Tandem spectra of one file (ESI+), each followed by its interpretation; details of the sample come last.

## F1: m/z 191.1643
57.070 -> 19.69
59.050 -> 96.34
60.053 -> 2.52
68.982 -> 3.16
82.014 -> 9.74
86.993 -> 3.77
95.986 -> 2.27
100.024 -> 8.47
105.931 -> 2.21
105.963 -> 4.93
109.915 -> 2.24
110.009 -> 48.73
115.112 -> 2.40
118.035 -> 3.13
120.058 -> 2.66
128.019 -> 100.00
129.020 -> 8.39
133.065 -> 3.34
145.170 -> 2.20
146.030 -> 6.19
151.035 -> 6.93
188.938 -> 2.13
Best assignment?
Ion C10H23O3+, likely [M+H]+ of C10H22O3; structure open. Much of the strong signal is not assigned to this ion. tR 3.6 min.

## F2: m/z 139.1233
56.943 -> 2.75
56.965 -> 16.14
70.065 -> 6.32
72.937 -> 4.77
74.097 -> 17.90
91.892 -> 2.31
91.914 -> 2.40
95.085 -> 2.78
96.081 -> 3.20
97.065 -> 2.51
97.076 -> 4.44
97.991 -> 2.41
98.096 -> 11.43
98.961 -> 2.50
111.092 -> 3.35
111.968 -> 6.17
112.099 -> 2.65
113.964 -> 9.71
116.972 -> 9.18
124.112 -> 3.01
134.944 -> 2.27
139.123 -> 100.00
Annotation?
Best ion formula, uncertain: C8H15N2+. The call may need more than this one scan. tR 3.7 min.

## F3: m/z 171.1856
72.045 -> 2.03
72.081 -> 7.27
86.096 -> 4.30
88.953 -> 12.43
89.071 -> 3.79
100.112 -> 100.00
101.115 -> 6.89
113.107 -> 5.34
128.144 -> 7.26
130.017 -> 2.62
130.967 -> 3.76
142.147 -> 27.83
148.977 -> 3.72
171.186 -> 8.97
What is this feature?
Ion C10H23N2+, likely [M+H]+ of C10H22N2; structure open. (p = 0.89). tR 3.3 min.
Candidates for C10H22N2 [M+H]+, with the chance of each: 17% N,N,N',N'-tetraethylethene-1,2-diamine, CCN(C=CN(CC)CC)CC | 83% none of these
Fragment ions: 72.081 C4H10N+ (loss of C6H13N) | 86.096 C5H12N+ (loss of C5H11N) | 100.112 C6H14N+ (loss of C4H9N) | 113.107 C6H13N2+ (loss of C4H10) | 128.144 C8H18N+ (loss of C2H5N) | 171.186 C10H23N2+ (precursor)

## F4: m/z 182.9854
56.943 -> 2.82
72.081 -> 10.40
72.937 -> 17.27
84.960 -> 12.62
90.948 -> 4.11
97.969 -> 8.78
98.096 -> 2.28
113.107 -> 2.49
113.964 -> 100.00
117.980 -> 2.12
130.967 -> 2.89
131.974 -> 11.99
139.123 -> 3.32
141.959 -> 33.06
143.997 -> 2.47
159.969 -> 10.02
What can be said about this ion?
Likely inorganic or metal-containing ion. (p = 0.80). tR 3.6 min.

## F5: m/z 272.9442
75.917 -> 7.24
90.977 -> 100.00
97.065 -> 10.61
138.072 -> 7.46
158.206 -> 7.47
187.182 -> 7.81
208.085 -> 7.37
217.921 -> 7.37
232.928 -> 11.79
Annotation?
Likely inorganic or metal-containing ion. (p = 0.80). tR 3.5 min.

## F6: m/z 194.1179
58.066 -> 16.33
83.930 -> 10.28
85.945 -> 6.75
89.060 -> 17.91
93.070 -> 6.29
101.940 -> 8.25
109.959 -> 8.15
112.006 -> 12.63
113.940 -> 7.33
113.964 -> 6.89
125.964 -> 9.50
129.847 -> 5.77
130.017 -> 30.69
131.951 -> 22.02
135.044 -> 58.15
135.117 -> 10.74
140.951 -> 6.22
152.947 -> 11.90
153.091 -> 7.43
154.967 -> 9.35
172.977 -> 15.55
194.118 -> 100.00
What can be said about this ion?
Best ion formula, uncertain: C11H16NO2+. This scan alone may not settle the call. tR 3.3 min.

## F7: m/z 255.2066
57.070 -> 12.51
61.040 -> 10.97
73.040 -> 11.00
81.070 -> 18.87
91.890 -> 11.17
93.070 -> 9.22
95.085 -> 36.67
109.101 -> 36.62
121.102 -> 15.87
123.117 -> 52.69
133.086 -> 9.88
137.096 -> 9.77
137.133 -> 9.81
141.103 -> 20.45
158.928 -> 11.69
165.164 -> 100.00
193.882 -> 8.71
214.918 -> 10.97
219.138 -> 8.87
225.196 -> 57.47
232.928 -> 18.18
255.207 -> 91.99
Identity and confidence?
Best ion formula, uncertain: C14H27N2O2+. (p = 0.85). tR 3.7 min.
Fragment ions: 57.070 C4H9+ | 73.040 C2H5N2O+ | 81.070 C6H9+ | 93.070 C7H9+ | 95.085 C7H11+ | 109.101 C8H13+ | 121.102 C9H13+ | 123.117 C9H15+ | 137.096 C9H13O+ | 137.133 C10H17+ | 141.103 C7H13N2O+ | 165.164 C12H21+ (loss of C2H6N2O2) | 225.196 C13H25N2O+ (loss of CH2O) | 255.207 C14H27N2O2+ (precursor)

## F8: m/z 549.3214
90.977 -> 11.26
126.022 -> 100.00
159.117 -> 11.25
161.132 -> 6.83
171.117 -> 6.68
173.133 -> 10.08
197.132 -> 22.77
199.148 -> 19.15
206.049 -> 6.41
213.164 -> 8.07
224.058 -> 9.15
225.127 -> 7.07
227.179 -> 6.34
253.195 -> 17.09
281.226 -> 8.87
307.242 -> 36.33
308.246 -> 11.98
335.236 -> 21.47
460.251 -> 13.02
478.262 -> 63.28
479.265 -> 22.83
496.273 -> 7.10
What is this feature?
Best ion formula, uncertain: C26H49N2O8S+. Likely class: Steroids and steroid derivatives. (p = 0.72). tR 3.4 min.
Candidates for C26H45NO8S [M+NH4]+, with the chance of each: 11% CC(CC(O)C(=O)NCCS(=O)(=O)O)C1CCC2C3C(O)CC4CC(O)CCC4(C)C3CC(O)C12C | 3% CC(CC(O)C(=O)NCCS(=O)(=O)O)C1CC(O)C2C3C(O)CC4CC(O)CCC4(C)C3CCC12C | 86% none of these
Fragment ions: 126.022 C2H8NO3S+ | 159.117 C12H15+ | 161.132 C12H17+ | 171.117 C13H15+ | 173.133 C13H17+ | 197.132 C15H17+ | 199.148 C15H19+ | 206.049 C7H12NO4S+ | 213.164 C16H21+ | 224.058 C7H14NO5S+ | 227.179 C17H23+ | 253.195 C19H25+ | 281.226 C21H29+ | 460.251 C26H38NO4S+ (loss of H11NO4) | 478.262 C26H40NO5S+ (loss of H9NO3) | 496.273 C26H42NO6S+ (loss of 2 H2O + NH3)

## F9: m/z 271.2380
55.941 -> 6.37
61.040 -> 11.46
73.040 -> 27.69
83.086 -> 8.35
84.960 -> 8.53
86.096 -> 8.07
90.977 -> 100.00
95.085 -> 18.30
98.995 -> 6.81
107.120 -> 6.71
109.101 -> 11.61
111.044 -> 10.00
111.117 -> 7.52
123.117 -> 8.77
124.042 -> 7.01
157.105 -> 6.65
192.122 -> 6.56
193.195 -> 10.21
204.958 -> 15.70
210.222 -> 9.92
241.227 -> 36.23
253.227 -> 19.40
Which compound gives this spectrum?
Precursor loses H2O to 253.227, CH2O to 241.227. Low-mass fragments fit 123.117 C9H15+, 111.117 C8H15+, 109.101 C8H13+, 95.085 C7H11+, 86.096 C5H12N+, 83.086 C6H11+, 73.040 C2H5N2O+. tR 3.7 min.

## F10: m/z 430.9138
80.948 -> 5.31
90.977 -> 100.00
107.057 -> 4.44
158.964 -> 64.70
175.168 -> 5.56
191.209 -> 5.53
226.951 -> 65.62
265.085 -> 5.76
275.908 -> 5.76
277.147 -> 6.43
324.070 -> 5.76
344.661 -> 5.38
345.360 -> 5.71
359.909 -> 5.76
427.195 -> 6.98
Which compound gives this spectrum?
Reads as salt cluster ion (C6H6O12Na7+). (p = 0.84). tR 3.6 min.

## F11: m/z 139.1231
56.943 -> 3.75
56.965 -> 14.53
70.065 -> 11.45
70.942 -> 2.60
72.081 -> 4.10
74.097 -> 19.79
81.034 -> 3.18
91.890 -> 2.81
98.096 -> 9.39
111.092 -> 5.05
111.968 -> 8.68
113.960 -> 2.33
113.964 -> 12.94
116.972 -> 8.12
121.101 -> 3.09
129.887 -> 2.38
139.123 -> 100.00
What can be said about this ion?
Best ion formula, uncertain: C8H15N2+. The call may need more than this one scan. tR 3.4 min.

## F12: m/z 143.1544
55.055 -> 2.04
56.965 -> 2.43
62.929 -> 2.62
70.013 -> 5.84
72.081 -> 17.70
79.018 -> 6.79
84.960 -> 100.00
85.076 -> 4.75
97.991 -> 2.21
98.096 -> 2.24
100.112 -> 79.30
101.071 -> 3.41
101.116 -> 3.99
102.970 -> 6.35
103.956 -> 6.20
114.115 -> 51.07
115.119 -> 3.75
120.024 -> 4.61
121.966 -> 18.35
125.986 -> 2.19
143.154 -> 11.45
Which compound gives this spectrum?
Ion C8H19N2+, likely [M+H]+ of C8H18N2; structure open. (p = 0.75). tR 3.6 min.
Fragment ions: 72.081 C4H10N+ (loss of C4H9N) | 85.076 C4H9N2+ (loss of C4H10) | 100.112 C6H14N+ (loss of C2H5N) | 143.154 C8H19N2+ (precursor)

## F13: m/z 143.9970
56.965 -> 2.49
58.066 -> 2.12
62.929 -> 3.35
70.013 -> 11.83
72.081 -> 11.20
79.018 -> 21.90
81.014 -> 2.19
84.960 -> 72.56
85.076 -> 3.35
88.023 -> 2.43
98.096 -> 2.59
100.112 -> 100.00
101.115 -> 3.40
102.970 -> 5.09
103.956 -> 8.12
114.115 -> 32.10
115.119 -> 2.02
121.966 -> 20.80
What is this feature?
Likely inorganic or metal-containing ion. This scan alone may not settle the call. (p = 0.78). tR 3.6 min.

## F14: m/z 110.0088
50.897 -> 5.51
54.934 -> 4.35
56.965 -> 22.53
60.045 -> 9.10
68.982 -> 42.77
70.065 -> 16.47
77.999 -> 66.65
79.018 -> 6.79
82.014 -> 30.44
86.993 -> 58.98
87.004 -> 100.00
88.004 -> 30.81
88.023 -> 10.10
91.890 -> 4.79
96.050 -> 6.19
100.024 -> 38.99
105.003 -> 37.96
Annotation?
Reads as magnesium adduct ion (MgC3H4NO2+). (p = 0.96). tR 3.7 min.

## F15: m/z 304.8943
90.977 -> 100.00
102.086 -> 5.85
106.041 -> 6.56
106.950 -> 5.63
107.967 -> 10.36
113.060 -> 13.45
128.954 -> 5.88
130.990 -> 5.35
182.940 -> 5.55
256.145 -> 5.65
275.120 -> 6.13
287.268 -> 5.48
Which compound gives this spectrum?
Likely inorganic or metal-containing ion. (p = 0.80). tR 3.4 min.

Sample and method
Instrument: Q Exactive
Sample metadata: run type: blank
Title: Mice GI lumen contents
Repository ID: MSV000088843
